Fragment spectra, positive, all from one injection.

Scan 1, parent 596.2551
126.022 0.19 [C2H8NO3S+], 337.258 0.10 [C17H37O6+], 338.257 0.14, 462.264 1.00, 463.274 0.11 [C23H43O7S+], 480.278 0.41, 481.293 0.14, 498.289 0.43 [C26H44NO6S+], 499.285 0.14, 594.383 0.10
Identity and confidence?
Tentatively 3-Sulfocholyltaurine, CC(CCC(=O)NCCS(=O)(=O)O)C1CCC2C3C(O)CC4CC(OS(=O)(=O)O)CCC4(C)C3CC(O)C12C or a related isomer (C26H45NO10S2, [M+H]+). Class: Steroids and steroid derivatives. Estimated probability 0.51. Retention 5.7 min.
Ranked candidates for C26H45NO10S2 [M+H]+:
- 3-Sulfocholyltaurine, CC(CCC(=O)NCCS(=O)(=O)O)C1CCC2C3C(O)CC4CC(OS(=O)(=O)O)CCC4(C)C3CC(O)C12C (0.32)
- CC(CCC(=O)NCCS(=O)(=O)O)C1CCC2C3C(OS(=O)(=O)O)CC4CC(O)CCC4(C)C3CC(O)C12C (0.07)
- CC(CCC(=O)NCCS(=O)(=O)O)C1CCC2C3C(OS(=O)(=O)O)C(O)C4CC(O)CCC4(C)C3CCC12C (0.03)
- none of these (0.58)

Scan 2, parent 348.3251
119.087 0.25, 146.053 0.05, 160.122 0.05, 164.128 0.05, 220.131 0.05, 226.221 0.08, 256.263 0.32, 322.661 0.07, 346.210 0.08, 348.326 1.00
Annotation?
Tentative composition C23H42NO+. A better scan would help confirm this. Retention 5.7 min.

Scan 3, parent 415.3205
119.086 0.06 [C9H11+], 199.151 0.07, 213.163 0.07, 255.208 0.09, 289.219 0.06, 395.293 0.12, 397.310 1.00 [C27H41O2+], 398.315 0.20, 413.306 0.27, 415.319 0.70 [precursor]
Which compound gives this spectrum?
Likely formula C27H42O3 ([M+H]+, ion C27H43O3+). A better scan would help confirm this. Estimated probability 0.75. Retention 5.7 min.

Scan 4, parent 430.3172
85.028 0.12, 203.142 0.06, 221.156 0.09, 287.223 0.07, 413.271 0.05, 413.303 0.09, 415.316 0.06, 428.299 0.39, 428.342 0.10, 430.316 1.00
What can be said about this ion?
Tentative composition C23H44NO6+. A better scan would help confirm this. Retention 5.7 min.

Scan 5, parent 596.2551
126.023 0.19 [C2H8NO3S+], 131.085 0.14 [C10H11+], 295.243 0.16 [C22H31+], 337.254 0.44 [C24H33O+], 462.264 1.00, 463.268 0.42, 480.275 0.91, 481.278 0.24, 498.292 0.36, 596.251 0.14 [precursor]
Which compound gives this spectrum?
Tentatively 3-Sulfocholyltaurine, CC(CCC(=O)NCCS(=O)(=O)O)C1CCC2C3C(O)CC4CC(OS(=O)(=O)O)CCC4(C)C3CC(O)C12C or a related isomer (C26H45NO10S2, [M+H]+). Class: Steroids and steroid derivatives. Estimated probability 0.51. Retention 5.7 min.
Ranked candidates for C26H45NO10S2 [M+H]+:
- 3-Sulfocholyltaurine, CC(CCC(=O)NCCS(=O)(=O)O)C1CCC2C3C(O)CC4CC(OS(=O)(=O)O)CCC4(C)C3CC(O)C12C (0.32)
- CC(CCC(=O)NCCS(=O)(=O)O)C1CCC2C3C(OS(=O)(=O)O)CC4CC(O)CCC4(C)C3CC(O)C12C (0.07)
- CC(CCC(=O)NCCS(=O)(=O)O)C1CCC2C3C(OS(=O)(=O)O)C(O)C4CC(O)CCC4(C)C3CCC12C (0.03)
- none of these (0.58)

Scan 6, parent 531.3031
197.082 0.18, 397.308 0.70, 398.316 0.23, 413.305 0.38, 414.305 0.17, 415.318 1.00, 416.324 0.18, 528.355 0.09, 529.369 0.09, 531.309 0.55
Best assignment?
Formula: undetermined. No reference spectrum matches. Retention 5.7 min.

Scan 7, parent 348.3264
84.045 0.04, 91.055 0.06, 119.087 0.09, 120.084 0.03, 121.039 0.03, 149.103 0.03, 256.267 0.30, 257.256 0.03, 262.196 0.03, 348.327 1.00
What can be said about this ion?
Tentative composition C23H42NO+. A better scan would help confirm this. Retention 5.7 min.

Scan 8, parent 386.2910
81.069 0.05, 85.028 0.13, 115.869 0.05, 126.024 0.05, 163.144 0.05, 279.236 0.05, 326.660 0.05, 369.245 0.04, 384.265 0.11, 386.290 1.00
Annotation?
Tentative composition C21H40NO5+. A better scan would help confirm this. Retention 5.7 min.

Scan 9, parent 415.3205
85.028 0.07 [C4H5O2+], 145.103 0.05, 173.132 0.05 [C13H17+], 213.165 0.09, 395.295 0.07, 397.312 1.00 [C27H41O2+], 398.312 0.21, 399.313 0.05, 413.304 0.16, 415.321 0.60 [precursor]
Identity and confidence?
Ion formula C27H43O3+; adduct and structure open. A better scan would help confirm this. Estimated probability 0.97. Retention 5.7 min.

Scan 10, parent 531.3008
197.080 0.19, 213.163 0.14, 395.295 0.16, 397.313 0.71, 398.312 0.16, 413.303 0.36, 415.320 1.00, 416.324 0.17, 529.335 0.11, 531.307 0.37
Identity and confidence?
Ion formula C27H47O8S+; adduct and structure open. Some main peaks are unassigned, so the spectrum may be mixed. Retention 5.7 min.

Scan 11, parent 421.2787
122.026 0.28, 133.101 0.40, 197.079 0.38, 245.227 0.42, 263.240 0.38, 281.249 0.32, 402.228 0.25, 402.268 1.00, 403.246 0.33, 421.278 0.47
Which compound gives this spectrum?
Low-mass fragments fit 133.101 C10H13+. Formula: undetermined. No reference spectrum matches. Retention 5.7 min.

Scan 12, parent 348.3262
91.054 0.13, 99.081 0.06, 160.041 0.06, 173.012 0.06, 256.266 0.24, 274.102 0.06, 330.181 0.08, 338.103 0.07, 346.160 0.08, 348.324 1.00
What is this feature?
Low-mass fragments fit 99.081 C6H11O+, 91.054 C7H7+. Formula: undetermined. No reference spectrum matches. Retention 5.7 min.

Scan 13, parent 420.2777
97.101 0.05 [C7H13+], 122.026 0.09 [C3H8NO2S+], 149.134 0.04, 197.082 0.13 [C10H13O4+], 263.239 0.08, 281.247 0.09 [C18H33O2+], 402.230 0.06, 402.268 0.26 [C21H40NO4S+], 403.254 0.11, 420.278 1.00 [precursor]
Best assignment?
Tentative composition C21H42NO5S+. Estimated probability 0.58. Retention 5.8 min.

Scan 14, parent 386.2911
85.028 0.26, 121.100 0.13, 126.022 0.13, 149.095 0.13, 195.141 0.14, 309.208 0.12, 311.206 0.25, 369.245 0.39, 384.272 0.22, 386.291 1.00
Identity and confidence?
Ion formula C21H40NO5+; adduct and structure open. A better scan would help confirm this. Retention 5.8 min.

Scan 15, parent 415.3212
85.027 0.10, 145.102 0.08 [C11H13+], 199.148 0.10 [C15H19+], 213.166 0.09, 395.294 0.13, 397.311 0.95 [C27H41O2+], 398.310 0.19, 399.320 0.08, 413.306 0.25, 415.322 1.00 [precursor]
Which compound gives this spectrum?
[M+H-2H2O]+ of C27H46O5; probably trihydroxycholestanoic acid, CC(CCCC(C)C1CCC2C3C(O)CC4CC(O)CCC4(C)C3CC(O)C12C)C(=O)O or a near isomer. Class: Steroids and steroid derivatives. Estimated probability 0.75. Retention 5.8 min.
Ranked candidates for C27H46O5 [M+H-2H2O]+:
- trihydroxycholestanoic acid, CC(CCCC(C)C1CCC2C3C(O)CC4CC(O)CCC4(C)C3CC(O)C12C)C(=O)O (0.21)
- CC(CCCC(C)C1CC(O)C2C3C(O)CC4CC(O)CCC4(C)C3CCC12C)C(=O)O (0.04)
- CCC1C(O)C2C(CC(O)C3(C)C(C(C)CC(C)C(=O)O)CCC23)C2(C)CCC(O)CC12 (0.03)
- none of these (0.72)

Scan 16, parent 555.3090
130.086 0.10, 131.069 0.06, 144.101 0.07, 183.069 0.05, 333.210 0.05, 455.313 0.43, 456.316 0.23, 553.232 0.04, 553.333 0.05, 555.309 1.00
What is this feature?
Low-mass fragments fit 130.086 C6H12NO2+. Formula: undetermined. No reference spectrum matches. Retention 5.8 min.

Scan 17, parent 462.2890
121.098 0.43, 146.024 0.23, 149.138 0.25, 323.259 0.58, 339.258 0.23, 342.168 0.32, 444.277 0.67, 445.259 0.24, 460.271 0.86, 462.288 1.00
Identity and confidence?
Low-mass fragments fit 121.098 C4H13N2O2+. Formula: undetermined. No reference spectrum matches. Retention 5.8 min.

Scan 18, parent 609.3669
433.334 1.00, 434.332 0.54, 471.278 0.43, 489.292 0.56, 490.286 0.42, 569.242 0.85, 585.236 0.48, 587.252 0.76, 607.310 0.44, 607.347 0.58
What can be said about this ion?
Losses from the precursor: C6H8O6 to 433.334. Formula: undetermined. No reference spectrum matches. Retention 5.8 min.

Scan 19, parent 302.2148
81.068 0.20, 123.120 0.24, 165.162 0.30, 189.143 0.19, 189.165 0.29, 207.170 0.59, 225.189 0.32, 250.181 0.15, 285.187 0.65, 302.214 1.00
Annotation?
Tentative composition C16H32NO2S+. Retention 5.9 min.

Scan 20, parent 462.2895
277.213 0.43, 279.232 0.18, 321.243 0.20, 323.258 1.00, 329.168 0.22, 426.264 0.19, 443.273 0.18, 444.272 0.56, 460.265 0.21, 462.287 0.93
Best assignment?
Formula: undetermined. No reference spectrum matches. Retention 5.9 min.

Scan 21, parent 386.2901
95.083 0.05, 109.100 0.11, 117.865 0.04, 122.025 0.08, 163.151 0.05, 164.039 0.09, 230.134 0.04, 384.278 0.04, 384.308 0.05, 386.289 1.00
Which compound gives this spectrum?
Tentative composition C21H40NO5+. A better scan would help confirm this. Retention 5.9 min.

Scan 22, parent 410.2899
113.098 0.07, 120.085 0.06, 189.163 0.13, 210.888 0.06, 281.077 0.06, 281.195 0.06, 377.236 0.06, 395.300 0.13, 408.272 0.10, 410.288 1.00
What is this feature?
Tentative composition C23H40NO5+. Retention 5.9 min.

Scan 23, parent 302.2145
83.085 0.16 [C6H11+], 109.101 0.15 [C8H13+], 145.103 0.24, 165.164 0.40 [C12H21+], 166.168 0.22, 189.163 0.47 [C14H21+], 207.173 0.60, 285.188 1.00 [C16H29O2S+], 300.203 0.49, 302.213 0.38 [precursor]
Which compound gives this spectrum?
Tentative composition C16H32NO2S+. Estimated probability 0.58. Retention 5.9 min.

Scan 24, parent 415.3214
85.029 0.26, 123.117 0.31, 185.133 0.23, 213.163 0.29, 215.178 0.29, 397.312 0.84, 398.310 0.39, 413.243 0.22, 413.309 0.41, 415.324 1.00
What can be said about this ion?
Low-mass fragments fit 123.117 C9H15+. Formula: undetermined. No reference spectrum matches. Retention 5.9 min.

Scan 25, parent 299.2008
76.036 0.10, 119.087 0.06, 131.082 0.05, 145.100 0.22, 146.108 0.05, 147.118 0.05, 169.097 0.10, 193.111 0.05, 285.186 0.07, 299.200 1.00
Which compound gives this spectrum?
Formula: undetermined. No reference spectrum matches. Retention 5.9 min.

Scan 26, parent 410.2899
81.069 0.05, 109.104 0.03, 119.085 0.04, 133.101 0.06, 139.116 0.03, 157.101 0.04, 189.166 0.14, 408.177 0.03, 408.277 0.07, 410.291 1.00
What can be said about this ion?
Tentative composition C23H40NO5+. Retention 5.9 min.

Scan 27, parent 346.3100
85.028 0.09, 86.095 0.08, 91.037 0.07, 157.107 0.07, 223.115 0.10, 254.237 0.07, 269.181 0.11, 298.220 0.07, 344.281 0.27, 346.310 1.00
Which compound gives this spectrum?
Low-mass fragments fit 85.028 C4H5O2+. Formula: undetermined. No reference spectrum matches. Retention 5.9 min.

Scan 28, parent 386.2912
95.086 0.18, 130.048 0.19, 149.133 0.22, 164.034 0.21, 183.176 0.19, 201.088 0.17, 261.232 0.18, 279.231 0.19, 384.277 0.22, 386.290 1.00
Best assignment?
Tentative composition C21H40NO5+. A better scan would help confirm this. Retention 5.9 min.

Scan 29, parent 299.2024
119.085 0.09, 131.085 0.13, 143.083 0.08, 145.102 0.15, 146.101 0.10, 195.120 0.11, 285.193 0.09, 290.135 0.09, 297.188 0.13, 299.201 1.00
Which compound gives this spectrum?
Low-mass fragments fit 145.102 C11H13+, 131.085 C10H11+. Formula: undetermined. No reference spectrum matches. Retention 6.0 min.

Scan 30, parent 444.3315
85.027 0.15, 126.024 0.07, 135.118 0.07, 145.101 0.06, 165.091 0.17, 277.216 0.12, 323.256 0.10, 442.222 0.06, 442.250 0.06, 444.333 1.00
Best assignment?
Low-mass fragments fit 145.101 C11H13+. Formula: undetermined. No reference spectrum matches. Retention 6.0 min.

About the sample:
Sample origin: Mus musculus
Acquired on: maXis
Preparation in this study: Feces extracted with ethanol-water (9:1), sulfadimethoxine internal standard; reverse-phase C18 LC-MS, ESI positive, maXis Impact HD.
Strain: C57Bl/6
Method: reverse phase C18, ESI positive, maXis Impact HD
Health: NASH, obesity, ABX
Treatment: high-fat diet
Antibiotics: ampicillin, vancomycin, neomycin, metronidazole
Extract: ethanol-water (9:1)
Material: feces
Time: 6 months
Project: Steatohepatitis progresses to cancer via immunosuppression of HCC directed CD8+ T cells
